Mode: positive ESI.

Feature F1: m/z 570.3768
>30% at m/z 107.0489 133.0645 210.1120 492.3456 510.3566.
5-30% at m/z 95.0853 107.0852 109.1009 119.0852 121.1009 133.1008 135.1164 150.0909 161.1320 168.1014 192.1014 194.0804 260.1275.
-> Ion formula probably C34H52NO6+. (p = 0.86). RT = 409 s.
Peaks:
95.0853: C7H11+
107.0489: C7H7O+
107.0852: C8H11+
109.1009: C8H13+
119.0852: C9H11+
133.0645: C9H9O+
135.1164: C10H15+
150.0909: C9H12NO+
161.1320: C12H17+
168.1014: C9H14NO2+
192.1014: C11H14NO2+
194.0804: C10H12NO3+
210.1120: C11H16NO3+
260.1275: C15H18NO3+
492.3456: C32H46NO3+ loss of C2H6O3
510.3566: C32H48NO4+ loss of C2H4O2

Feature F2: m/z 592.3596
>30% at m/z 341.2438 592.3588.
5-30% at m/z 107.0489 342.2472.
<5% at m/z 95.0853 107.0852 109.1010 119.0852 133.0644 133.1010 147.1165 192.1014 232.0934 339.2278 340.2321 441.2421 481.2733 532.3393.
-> Ion formula probably C34H51NNaO6+. Another ion of the same compound would help confirm this. (p = 0.84). RT = 408 s.
Peaks:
107.0489: C7H7O+
341.2438: C21H34NaO2+
532.3393: C32H47NNaO4+ loss of C2H4O2
592.3588: precursor

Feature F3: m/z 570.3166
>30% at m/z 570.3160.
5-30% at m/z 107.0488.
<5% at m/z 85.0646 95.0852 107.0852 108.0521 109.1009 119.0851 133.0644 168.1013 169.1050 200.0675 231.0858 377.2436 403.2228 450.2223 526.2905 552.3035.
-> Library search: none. Tentative formulas, best first: C31H44N3O7+, score 0.23. By mass alone: 119.0851 C9H11+, 109.1009 C8H13+, 107.0852 C8H11+, 107.0488 C7H7O+, 95.0852 C7H11+, 85.0646 C5H9O+. RT = 399 s

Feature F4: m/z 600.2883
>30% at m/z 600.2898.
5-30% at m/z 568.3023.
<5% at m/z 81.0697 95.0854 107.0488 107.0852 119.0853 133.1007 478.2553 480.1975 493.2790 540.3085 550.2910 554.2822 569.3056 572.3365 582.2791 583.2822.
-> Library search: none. Tentative formulas, best first: C31H42N3O9+, score 0.17. Precursor loses H2O to 582.2791. By mass alone: 119.0853 C9H11+, 107.0852 C8H11+, 107.0488 C7H7O+, 95.0854 C7H11+, 81.0697 C6H9+. RT = 410 s

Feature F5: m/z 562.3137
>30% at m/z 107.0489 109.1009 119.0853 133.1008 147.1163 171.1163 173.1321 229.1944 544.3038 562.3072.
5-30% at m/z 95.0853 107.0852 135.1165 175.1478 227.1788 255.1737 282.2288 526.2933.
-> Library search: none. Tentative formulas, best first: C34H44NO6+, score 0.86; C26H48N3O8S+, score 0.10. If C34H44NO6+: fragment formulas: 544.3038 C34H42NO5+, 526.2933 C34H40NO4+, 255.1737 C18H23O+, 229.1944 C17H25+, 227.1788 C17H23+, 175.1478 C13H19+, 173.1321 C13H17+, 171.1163 C13H15+, 135.1165 C10H15+, 119.0853 C9H11+, 109.1009 C8H13+, 107.0852 C8H11+, 107.0489 C7H7O+, 95.0853 C7H11+. Precursor loses H2O to 544.3038, 2 H2O to 526.2933. RT = 399 s

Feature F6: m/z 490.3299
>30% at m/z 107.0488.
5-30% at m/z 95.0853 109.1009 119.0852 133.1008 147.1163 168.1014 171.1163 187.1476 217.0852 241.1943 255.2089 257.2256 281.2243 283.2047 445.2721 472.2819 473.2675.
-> Ion formula probably C32H44NO3+. Another ion of the same compound would help confirm this. (p = 0.79). RT = 402 s.
Peaks:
95.0853: C7H11+
107.0488: C7H7O+
109.1009: C8H13+
119.0852: C9H11+
168.1014: C9H14NO2+
171.1163: C13H15+
187.1476: C14H19+
217.0852: C13H13O3+
241.1943: C18H25+
257.2256: C19H29+
283.2047: C20H27O+
445.2721: C30H37O3+ loss of C2H7N

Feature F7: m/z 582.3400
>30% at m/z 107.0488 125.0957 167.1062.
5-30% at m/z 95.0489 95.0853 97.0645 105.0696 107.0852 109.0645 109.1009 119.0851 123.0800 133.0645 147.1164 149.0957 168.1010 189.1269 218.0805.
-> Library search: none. Tentative formulas, best first: C34H48NO7+, score 0.72. If C34H48NO7+: assigned ions: 218.0805 C12H12NO3+, 189.1269 C13H17O+, 168.1010 C9H14NO2+, 167.1062 C10H15O2+, 149.0957 C10H13O+, 133.0645 C9H9O+, 125.0957 C8H13O+, 123.0800 C8H11O+, 119.0851 C9H11+, 109.1009 C8H13+, 109.0645 C7H9O+, 107.0852 C8H11+, 107.0488 C7H7O+, 105.0696 C8H9+, 97.0645 C6H9O+, 95.0853 C7H11+, 95.0489 C6H7O+. RT = 409 s

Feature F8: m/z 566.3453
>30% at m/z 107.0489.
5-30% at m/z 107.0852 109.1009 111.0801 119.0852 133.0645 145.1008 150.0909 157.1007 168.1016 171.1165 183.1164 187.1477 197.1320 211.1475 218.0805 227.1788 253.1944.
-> Ion formula probably C34H48NO6+. (p = 0.56). RT = 411 s.
Peaks:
107.0489: C7H7O+
107.0852: C8H11+
109.1009: C8H13+
111.0801: C7H11O+
119.0852: C9H11+
133.0645: C9H9O+
145.1008: C11H13+
150.0909: C9H12NO+
157.1007: C12H13+
168.1016: C9H14NO2+
171.1165: C13H15+
183.1164: C14H15+
187.1477: C14H19+
197.1320: C15H17+
211.1475: C16H19+
218.0805: C12H12NO3+
227.1788: C17H23+
253.1944: C19H25+

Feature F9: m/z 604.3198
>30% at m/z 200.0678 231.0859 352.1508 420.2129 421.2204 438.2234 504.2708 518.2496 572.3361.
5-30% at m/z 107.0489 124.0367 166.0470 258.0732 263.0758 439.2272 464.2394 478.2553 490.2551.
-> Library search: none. No confident formula. By mass alone: 107.0489 C7H7O+. RT = 407 s

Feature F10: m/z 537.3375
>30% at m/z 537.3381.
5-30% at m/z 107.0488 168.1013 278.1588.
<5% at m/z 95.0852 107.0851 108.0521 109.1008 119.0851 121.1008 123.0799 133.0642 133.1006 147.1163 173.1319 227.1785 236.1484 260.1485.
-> [M+Na]+ of C28H50O8; best candidate, uncertain: CC(C)(C)CC(C)(C)c1ccc(OCCOCCOCCOCCOCCOCCOCCO)cc1. Another ion of the same compound would help confirm this. (p = 0.68). RT = 402 s.
Peaks:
95.0852: C7H11+
107.0488: C7H7O+
107.0851: C8H11+
109.1008: C8H13+
119.0851: C9H11+
123.0799: C8H11O+
133.0642: C9H9O+
173.1319: C13H17+
227.1785: C17H23+
537.3381: precursor

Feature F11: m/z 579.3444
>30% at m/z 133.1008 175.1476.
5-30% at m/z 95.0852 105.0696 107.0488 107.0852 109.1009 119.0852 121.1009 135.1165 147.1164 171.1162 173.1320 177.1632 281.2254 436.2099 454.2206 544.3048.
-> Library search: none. Tentative formulas, best first: C39H47O4+, score 0.61. If C39H47O4+: main product ions: 281.2254 C21H29+, 177.1632 C13H21+, 175.1476 C13H19+, 173.1320 C13H17+, 171.1162 C13H15+, 135.1165 C10H15+, 119.0852 C9H11+, 109.1009 C8H13+, 107.0852 C8H11+, 107.0488 C7H7O+, 105.0696 C8H9+, 95.0852 C7H11+. RT = 406 s

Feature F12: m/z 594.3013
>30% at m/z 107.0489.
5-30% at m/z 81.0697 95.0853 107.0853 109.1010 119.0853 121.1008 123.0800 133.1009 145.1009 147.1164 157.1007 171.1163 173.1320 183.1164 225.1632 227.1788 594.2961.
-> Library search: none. Tentative formulas, best first: C27H49NO11P+, score 0.58. If C27H49NO11P+: main product ions: 227.1788 C17H23+, 225.1632 C17H21+, 183.1164 C14H15+, 173.1320 C13H17+, 171.1163 C13H15+, 157.1007 C12H13+, 145.1009 C11H13+, 123.0800 C8H11O+, 119.0853 C9H11+, 109.1010 C8H13+, 107.0853 C8H11+, 107.0489 C7H7O+, 95.0853 C7H11+, 81.0697 C6H9+. RT = 395 s

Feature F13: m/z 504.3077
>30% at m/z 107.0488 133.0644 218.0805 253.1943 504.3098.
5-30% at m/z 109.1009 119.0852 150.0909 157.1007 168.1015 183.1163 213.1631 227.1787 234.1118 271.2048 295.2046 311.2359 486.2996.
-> Ion formula probably C32H42NO4+. Another ion of the same compound would help confirm this. (p = 0.72). RT = 406 s.
Peaks:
107.0488: C7H7O+
109.1009: C8H13+
119.0852: C9H11+
133.0644: C9H9O+
150.0909: C9H12NO+
157.1007: C12H13+
168.1015: C9H14NO2+
183.1163: C14H15+
213.1631: C16H21+
218.0805: C12H12NO3+
227.1787: C17H23+
234.1118: C13H16NO3+
253.1943: C19H25+
271.2048: C19H27O+
295.2046: C21H27O+
311.2359: C22H31O+ loss of C10H11NO3
486.2996: C32H40NO3+ loss of H2O
504.3098: precursor

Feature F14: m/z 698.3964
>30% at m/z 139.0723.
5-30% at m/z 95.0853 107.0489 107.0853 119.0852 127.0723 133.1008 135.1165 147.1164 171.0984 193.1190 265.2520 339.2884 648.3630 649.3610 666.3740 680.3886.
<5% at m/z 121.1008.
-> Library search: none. Tentative formulas, best first: C34H62NNaO10P+, score 0.34. By mass alone: 135.1165 C10H15+, 119.0852 C9H11+, 107.0853 C8H11+, 107.0489 C7H7O+, 95.0853 C7H11+. RT = 397 s

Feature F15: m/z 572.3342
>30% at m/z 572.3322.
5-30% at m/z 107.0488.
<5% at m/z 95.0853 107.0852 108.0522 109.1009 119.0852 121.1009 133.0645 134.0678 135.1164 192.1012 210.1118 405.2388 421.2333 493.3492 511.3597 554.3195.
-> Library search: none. No confident formula. By mass alone: 135.1164 C10H15+, 119.0852 C9H11+, 109.1009 C8H13+, 107.0852 C8H11+, 107.0488 C7H7O+, 95.0853 C7H11+. RT = 409 s

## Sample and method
Source: Alternaria
MS platform: Q Exactive
Extract: ethyl acetate
Material: fungal culture extract
Time: 3 weeks
Method: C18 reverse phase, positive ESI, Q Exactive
Project: Chemical and Genetic Fungal Diversity
Accession: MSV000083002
